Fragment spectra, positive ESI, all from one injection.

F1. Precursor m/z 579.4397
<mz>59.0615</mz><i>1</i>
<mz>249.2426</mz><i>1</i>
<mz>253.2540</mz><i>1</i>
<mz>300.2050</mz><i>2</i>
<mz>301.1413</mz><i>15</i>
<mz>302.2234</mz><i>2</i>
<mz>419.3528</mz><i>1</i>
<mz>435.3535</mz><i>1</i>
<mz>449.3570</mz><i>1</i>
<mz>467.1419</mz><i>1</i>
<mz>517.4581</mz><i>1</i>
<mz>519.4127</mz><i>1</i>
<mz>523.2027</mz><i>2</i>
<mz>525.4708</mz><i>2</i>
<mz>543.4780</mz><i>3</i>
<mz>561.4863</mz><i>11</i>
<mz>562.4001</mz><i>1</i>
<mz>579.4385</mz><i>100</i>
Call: Tentative composition C36H60NaO4+. Another ion of the same compound would help confirm this. RT = 221 s.
Assigned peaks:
- 579.4385 C36H60NaO4+ (precursor)
- 449.3570 C26H50NaO4+ (C10H10 lost)

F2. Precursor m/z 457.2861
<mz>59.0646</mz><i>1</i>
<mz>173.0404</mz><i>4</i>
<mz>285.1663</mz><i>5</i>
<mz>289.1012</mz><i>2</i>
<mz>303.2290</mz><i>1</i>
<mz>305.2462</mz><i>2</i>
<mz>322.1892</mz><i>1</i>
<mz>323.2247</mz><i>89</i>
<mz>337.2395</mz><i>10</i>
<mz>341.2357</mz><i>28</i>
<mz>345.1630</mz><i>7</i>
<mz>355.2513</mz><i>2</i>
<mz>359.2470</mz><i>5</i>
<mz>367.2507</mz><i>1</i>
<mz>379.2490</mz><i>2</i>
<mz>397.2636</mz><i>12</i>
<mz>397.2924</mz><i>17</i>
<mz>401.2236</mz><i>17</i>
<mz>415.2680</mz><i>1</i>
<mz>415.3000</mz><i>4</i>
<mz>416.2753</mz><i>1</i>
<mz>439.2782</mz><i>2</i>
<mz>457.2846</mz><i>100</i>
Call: Neutral losses: C4H8 to 401.2236, C2H4O2 to 397.2636. RT = 223 s

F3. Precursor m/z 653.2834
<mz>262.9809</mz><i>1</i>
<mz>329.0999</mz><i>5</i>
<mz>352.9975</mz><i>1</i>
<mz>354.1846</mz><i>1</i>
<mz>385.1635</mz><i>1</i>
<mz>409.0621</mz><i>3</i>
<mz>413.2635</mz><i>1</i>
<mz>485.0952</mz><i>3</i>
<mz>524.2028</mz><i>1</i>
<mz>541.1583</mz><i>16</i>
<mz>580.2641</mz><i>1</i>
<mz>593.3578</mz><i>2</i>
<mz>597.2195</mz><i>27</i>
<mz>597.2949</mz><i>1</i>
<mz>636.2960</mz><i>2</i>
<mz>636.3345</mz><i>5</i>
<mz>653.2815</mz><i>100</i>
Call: Ranked ion formulas (unconfirmed): C36H40F3N2O6+, score 0.31; C32H45O14+, score 0.27. Neutral losses: C4H8 to 597.2195. RT = 225 s

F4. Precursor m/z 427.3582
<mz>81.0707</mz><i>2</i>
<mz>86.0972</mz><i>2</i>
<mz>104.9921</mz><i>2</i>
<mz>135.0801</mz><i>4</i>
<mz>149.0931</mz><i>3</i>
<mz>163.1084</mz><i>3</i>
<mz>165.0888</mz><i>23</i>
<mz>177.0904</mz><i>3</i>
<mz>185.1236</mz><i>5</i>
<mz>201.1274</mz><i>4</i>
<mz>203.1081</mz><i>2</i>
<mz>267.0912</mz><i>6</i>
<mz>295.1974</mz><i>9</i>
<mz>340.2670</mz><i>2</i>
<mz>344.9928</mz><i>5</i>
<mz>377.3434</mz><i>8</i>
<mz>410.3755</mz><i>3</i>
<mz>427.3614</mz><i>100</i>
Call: Low-mass fragments fit 86.0972 C5H12N+, 81.0707 C6H9+. RT = 235 s

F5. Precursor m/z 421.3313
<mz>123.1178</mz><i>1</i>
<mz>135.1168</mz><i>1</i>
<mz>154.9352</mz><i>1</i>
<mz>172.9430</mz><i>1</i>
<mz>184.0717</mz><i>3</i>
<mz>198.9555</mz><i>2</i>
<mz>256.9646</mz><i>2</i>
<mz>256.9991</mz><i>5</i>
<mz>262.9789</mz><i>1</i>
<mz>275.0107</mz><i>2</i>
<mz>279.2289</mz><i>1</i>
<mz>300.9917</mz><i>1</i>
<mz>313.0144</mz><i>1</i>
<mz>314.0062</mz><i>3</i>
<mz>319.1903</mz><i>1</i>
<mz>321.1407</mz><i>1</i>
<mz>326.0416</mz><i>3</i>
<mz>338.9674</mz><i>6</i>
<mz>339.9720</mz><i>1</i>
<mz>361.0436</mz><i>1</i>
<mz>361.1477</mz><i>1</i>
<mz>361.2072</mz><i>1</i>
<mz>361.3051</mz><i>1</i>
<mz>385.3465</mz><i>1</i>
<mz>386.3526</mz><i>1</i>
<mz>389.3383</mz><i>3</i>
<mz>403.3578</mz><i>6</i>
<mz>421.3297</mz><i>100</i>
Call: Low-mass fragments fit 135.1168 C10H15+, 123.1178 C9H15+. RT = 238 s

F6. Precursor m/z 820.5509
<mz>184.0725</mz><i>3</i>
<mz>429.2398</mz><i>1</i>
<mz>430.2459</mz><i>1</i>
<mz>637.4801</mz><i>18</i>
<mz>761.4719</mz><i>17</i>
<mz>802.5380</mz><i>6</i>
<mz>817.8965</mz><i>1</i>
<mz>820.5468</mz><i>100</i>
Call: Likely formula C44H80NO9P ([M+Na]+, ion C44H80NNaO9P+). Class: Glycerophospholipids. RT = 242 s.
Assigned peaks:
- 820.5468 C44H80NNaO9P+ (precursor)
- 802.5380 C44H78NNaO8P+ (H2O lost)
- 761.4719 C41H71NaO9P+ (C3H9N lost)

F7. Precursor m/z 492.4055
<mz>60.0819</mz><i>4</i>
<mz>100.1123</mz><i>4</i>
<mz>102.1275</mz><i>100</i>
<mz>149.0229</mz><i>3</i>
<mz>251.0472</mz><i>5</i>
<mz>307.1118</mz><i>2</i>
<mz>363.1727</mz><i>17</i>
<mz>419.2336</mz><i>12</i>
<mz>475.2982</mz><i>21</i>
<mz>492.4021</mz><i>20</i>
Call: Ranked ion formulas (unconfirmed): C30H54NO4+, score 0.31. Low-mass fragments fit 102.1275 C6H16N+. RT = 247 s

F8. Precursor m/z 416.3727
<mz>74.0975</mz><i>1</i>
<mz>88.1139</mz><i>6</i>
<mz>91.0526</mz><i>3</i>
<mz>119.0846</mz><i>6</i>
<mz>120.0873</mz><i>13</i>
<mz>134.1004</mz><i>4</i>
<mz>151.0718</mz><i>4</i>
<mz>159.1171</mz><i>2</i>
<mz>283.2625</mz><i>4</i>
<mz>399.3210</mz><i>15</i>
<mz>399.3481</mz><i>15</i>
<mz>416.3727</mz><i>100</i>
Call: Tentative composition C24H50NO4+. This scan alone may not settle the call. RT = 253 s

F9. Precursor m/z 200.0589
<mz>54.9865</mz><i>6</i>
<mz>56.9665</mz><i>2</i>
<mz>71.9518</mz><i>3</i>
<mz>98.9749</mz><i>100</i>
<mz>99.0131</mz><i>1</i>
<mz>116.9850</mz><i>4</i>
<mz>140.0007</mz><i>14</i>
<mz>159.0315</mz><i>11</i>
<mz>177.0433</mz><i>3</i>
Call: Reads as calcium adduct ion (CaC7H14NO3+). RT = 266 s

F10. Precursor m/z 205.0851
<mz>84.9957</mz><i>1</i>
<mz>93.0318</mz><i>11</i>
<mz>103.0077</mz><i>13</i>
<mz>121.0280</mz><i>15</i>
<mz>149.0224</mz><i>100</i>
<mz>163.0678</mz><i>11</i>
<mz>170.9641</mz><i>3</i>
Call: [M+H-H2O]+ of C12H14O4; probably Monobutyl phthalate, CCCCOC(=O)c1ccccc1C(=O)O or a near isomer. Class: Benzene and substituted derivatives. RT = 274 s.
Assigned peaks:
- 149.0224 C8H5O3+ (C4H8 lost)
- 121.0280 C7H5O2+ (C5H8O lost)
Candidates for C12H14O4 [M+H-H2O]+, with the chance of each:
- 39% Monobutyl phthalate, CCCCOC(=O)c1ccccc1C(=O)O
- 61% something else

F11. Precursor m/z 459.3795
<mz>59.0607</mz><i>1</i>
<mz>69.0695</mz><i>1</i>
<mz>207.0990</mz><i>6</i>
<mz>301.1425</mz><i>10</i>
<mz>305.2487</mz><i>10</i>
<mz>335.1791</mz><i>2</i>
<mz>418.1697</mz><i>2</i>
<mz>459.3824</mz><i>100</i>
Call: Tentative composition C28H52NaO3+. Another ion of the same compound would help confirm this. RT = 275 s.
Assigned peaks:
- 459.3824 C28H52NaO3+ (precursor)
- 305.2487 C20H33O2+ (C8H19NaO lost)
- 207.0990 C10H16NaO3+
- 69.0695 C5H9+

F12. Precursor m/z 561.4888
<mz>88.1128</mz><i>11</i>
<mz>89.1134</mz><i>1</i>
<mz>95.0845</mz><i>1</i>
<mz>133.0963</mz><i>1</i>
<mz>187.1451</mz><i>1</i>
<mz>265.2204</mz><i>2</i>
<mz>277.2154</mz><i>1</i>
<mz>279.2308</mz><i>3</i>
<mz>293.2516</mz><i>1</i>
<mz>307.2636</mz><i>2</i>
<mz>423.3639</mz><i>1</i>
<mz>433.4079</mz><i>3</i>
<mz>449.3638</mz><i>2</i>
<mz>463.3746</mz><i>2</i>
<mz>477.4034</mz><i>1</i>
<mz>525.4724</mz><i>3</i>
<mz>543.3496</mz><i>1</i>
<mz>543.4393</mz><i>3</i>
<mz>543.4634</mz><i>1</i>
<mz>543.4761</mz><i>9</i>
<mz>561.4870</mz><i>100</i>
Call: Tentative composition C36H65O4+. The call may need more than this one scan. RT = 277 s

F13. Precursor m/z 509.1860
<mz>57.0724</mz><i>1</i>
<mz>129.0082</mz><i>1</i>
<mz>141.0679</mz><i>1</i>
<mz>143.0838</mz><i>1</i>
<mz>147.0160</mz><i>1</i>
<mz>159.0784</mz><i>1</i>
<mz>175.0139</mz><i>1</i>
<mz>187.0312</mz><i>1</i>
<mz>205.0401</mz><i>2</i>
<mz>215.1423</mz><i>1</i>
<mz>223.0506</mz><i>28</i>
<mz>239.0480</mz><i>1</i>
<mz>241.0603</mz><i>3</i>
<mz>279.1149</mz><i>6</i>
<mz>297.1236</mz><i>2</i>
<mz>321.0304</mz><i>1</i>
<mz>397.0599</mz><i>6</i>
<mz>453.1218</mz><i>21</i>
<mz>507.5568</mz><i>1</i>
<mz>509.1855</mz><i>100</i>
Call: Reads as metal adduct ion. RT = 284 s

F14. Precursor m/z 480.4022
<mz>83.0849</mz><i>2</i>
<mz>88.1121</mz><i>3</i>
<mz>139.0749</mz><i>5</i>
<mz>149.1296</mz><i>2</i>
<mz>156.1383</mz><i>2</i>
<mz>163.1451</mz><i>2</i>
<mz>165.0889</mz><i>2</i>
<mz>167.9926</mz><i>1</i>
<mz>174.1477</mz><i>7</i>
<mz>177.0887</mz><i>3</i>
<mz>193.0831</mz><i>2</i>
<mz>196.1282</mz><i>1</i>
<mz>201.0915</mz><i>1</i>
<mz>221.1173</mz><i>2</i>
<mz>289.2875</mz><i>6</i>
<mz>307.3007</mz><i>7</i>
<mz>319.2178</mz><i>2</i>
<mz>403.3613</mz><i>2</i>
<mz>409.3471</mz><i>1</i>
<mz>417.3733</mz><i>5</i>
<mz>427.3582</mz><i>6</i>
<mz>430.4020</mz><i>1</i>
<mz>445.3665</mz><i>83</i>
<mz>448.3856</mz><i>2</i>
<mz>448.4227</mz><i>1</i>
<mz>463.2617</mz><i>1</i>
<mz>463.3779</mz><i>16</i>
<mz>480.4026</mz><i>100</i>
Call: Likely formula C29H50O4 ([M+NH4]+, ion C29H54NO4+). RT = 304 s.
Assigned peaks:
- 480.4026 C29H54NO4+ (precursor)
- 463.3779 C29H51O4+ (NH3 lost)
- 445.3665 C29H49O3+ (H2O + NH3 lost)
- 427.3582 C29H47O2+ (2 H2O + NH3 lost)
- 417.3733 C28H49O2+ (CH5NO2 lost)
- 307.3007 C21H39O+ (C8H15NO3 lost)
- 289.2875 C21H37+ (C8H17NO4 lost)
- 174.1477 C9H20NO2+
- 139.0749 C8H11O2+
Candidates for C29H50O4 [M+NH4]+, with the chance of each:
- 19% Alpha-Tocospiro A, CC(=O)C1(O)C(C)=C(C)C(=O)C12CCC(C)(CCCC(C)CCCC(C)CCCC(C)C)O2
- 12% CC1=C(C)C(=O)C2(CCC(C)(O)CCCC(C)CCCC(C)CCCC(C)C)OC2(C)C1=O
- 7% CC(=O)C12OC(C)(CCCC(C)CCCC(C)CCCC(C)C)CCC1(O)C(=O)C(C)=C2C
- 62% something else

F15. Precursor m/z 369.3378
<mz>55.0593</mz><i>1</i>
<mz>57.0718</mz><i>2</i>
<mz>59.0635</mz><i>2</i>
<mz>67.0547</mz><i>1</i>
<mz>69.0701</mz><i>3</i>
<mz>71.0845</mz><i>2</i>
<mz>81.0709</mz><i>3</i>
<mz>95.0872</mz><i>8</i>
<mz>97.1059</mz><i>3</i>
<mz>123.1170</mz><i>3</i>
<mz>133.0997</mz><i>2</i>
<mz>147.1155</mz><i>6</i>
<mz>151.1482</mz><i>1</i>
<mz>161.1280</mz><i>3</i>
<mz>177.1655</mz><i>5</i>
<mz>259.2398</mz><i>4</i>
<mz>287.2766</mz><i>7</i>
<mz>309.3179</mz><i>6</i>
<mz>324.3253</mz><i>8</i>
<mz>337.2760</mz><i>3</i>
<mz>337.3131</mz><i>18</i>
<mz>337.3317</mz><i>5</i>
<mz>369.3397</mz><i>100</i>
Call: Low-mass fragments fit 151.1482 C11H19+, 123.1170 C9H15+, 81.0709 C6H9+, 71.0845 C5H11+, 69.0701 C5H9+. RT = 305 s

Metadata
Run type: pooled QC
Data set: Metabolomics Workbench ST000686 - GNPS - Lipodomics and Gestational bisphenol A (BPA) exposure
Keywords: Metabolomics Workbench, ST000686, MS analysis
